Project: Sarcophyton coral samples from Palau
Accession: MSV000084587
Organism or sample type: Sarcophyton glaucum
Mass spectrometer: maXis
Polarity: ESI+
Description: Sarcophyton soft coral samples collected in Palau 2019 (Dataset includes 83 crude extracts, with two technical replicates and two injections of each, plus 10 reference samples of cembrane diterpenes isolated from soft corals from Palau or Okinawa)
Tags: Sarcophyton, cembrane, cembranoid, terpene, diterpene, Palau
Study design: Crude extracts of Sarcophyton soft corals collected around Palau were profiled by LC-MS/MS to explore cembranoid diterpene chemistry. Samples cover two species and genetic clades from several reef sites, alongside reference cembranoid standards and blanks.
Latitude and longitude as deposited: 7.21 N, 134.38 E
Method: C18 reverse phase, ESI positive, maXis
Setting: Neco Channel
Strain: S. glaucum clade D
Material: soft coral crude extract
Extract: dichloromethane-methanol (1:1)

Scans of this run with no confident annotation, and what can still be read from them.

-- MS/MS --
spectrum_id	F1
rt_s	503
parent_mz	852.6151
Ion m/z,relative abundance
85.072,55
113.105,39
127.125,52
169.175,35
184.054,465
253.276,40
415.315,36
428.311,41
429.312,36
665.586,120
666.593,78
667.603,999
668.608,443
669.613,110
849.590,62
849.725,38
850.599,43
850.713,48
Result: Ion formula probably C48H87NO9P+.
Fragment ions: 666.593 C41H81NO3P+ | 667.603 C45H79O3+

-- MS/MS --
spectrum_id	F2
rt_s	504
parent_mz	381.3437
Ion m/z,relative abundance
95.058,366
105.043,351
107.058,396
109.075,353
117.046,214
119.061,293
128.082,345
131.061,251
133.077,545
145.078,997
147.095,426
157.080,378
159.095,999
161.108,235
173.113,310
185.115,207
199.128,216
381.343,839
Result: Fragments with one fitting formula: 161.108 C10H13N2+, 128.082 C5H10N3O+. No confident formula. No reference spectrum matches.

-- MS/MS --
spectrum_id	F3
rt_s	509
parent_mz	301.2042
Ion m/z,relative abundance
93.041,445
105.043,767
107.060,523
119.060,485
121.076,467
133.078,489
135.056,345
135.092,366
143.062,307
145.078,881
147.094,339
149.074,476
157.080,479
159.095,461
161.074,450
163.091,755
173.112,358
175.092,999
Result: No confident formula. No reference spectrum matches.

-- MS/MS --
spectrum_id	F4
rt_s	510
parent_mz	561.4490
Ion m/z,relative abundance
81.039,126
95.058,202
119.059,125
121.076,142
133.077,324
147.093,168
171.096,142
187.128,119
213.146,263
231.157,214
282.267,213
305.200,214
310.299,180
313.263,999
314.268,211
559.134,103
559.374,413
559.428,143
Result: No confident formula. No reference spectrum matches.

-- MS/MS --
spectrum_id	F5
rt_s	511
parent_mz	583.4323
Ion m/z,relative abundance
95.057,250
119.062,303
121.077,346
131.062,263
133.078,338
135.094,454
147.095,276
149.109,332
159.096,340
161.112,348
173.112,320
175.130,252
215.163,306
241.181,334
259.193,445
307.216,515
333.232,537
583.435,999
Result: No confident formula. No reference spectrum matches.

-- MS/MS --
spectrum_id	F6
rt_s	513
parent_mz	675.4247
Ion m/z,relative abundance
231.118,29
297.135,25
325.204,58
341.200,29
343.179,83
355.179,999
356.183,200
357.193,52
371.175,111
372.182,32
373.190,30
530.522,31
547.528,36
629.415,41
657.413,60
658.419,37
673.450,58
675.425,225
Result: Formula candidates: C37H59N2O9+, score 0.29. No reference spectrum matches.

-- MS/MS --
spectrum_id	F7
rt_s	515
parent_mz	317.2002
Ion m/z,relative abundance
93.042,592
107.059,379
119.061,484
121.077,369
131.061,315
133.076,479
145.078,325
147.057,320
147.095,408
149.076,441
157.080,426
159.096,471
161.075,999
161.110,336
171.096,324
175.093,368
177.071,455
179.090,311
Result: Fragments with one fitting formula: 119.061 C7H7N2+. No confident formula. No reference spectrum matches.

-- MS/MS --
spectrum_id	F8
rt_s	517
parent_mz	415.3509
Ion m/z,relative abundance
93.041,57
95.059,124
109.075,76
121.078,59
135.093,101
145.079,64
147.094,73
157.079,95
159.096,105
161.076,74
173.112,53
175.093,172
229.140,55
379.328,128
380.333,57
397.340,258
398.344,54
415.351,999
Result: Mass differences fit H2O to 397.340. No confident formula. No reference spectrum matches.

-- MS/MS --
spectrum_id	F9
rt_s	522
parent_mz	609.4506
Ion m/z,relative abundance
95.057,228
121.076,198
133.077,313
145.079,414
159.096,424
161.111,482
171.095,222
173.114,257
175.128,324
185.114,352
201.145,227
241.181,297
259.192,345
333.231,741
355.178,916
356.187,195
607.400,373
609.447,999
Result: No confident formula. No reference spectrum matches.

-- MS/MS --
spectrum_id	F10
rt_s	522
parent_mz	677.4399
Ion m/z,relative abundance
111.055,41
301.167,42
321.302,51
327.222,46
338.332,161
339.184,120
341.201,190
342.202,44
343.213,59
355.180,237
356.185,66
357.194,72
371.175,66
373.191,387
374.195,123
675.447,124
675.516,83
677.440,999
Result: Fragments with one fitting formula: 111.055 C5H7N2O+. No confident formula. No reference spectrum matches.

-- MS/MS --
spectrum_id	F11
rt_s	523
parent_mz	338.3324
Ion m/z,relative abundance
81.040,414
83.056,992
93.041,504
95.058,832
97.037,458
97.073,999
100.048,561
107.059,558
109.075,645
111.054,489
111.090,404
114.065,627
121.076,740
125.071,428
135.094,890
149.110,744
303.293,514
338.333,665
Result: Fragments with one fitting formula: 125.071 C6H9N2O+. No confident formula. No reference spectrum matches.

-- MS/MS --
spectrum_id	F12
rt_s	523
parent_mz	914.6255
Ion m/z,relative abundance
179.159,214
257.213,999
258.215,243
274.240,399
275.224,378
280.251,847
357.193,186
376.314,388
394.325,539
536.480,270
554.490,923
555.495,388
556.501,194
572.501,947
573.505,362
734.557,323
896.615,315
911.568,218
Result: Mass differences fit H2O to 896.615. No confident formula. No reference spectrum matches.

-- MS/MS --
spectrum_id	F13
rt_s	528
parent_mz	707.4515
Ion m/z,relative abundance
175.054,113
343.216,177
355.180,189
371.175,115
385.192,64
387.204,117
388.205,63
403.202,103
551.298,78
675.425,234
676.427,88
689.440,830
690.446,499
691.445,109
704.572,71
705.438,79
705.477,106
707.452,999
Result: Likely formula C41H64O8 ([M+Na]+, ion C41H64NaO8+).
Fragment ions: 551.298 C31H44NaO7+ | 675.425 C40H60NaO7+ | 689.440 C41H62NaO7+ | 690.446 C41H63NaO7+• | 707.452 C41H64NaO8+ (precursor)

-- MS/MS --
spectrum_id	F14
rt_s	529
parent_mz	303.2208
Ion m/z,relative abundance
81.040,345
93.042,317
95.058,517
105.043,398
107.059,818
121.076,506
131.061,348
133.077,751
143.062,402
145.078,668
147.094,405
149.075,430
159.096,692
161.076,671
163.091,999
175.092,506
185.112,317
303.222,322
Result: No confident formula. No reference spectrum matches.

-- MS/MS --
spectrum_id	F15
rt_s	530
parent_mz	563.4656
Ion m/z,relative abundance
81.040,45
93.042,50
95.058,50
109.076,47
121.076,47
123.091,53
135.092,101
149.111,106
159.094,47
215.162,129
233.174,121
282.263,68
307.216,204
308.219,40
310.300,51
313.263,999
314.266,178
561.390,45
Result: Fragments with one fitting formula: 135.092 C8H11N2+, 123.091 C7H11N2+. No confident formula. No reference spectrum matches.

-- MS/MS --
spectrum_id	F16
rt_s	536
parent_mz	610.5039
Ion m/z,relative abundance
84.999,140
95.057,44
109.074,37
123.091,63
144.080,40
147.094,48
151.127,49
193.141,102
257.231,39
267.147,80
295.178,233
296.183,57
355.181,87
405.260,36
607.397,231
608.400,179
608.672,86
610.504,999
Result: Fragments with one fitting formula: 123.091 C7H11N2+. No confident formula. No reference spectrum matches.

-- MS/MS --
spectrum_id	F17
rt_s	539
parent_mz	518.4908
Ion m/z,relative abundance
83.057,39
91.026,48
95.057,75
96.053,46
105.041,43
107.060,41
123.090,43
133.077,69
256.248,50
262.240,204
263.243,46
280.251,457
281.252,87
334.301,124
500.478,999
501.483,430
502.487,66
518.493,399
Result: Mass differences fit H2O to 500.478. No confident formula. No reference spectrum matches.

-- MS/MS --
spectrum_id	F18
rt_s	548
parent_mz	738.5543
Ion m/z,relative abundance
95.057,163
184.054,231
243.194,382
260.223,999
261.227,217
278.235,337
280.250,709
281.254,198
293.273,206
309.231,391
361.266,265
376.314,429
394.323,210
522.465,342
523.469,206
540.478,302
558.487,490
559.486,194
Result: No confident formula. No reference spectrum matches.

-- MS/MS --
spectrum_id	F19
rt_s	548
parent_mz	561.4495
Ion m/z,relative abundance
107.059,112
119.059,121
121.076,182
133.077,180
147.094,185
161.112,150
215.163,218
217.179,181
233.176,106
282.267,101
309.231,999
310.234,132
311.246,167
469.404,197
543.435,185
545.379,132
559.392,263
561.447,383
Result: No confident formula. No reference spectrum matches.

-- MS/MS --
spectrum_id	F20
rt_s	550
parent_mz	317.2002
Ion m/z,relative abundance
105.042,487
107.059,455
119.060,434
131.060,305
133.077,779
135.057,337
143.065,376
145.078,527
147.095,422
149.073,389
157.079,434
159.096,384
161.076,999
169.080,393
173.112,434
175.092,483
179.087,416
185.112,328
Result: Fragments with one fitting formula: 119.060 C7H7N2+. No confident formula. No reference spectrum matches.

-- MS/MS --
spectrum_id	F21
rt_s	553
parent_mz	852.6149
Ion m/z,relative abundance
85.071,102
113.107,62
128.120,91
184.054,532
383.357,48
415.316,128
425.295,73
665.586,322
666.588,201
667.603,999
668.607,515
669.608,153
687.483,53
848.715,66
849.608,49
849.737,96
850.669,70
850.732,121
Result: Ion formula probably C48H87NO9P+.

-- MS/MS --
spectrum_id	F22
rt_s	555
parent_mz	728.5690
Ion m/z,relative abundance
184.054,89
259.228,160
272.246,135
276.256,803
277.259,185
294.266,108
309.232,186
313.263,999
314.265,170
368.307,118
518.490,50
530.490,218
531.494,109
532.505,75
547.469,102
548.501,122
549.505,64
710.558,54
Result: Ion formula probably C41H78NO9+. A better scan would help confirm this.

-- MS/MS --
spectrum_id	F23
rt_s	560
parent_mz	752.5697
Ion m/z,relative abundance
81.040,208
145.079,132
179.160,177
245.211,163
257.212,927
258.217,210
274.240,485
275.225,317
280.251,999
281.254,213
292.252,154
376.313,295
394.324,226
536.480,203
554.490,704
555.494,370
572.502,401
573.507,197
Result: Ion formula probably C43H78NO9+. This ion alone may not settle the call.

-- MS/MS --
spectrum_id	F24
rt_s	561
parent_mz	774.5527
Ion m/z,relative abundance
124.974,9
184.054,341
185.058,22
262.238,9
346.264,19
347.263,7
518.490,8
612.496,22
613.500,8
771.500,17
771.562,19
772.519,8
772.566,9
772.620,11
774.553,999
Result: Ion formula probably C43H77NNaO9+. A better scan would help confirm this.

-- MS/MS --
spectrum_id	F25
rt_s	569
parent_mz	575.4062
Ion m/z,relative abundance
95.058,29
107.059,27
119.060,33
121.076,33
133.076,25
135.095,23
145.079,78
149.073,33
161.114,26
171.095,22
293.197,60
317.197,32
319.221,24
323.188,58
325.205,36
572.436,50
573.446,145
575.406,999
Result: Fragments with one fitting formula: 119.060 C7H7N2+. No confident formula. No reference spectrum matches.
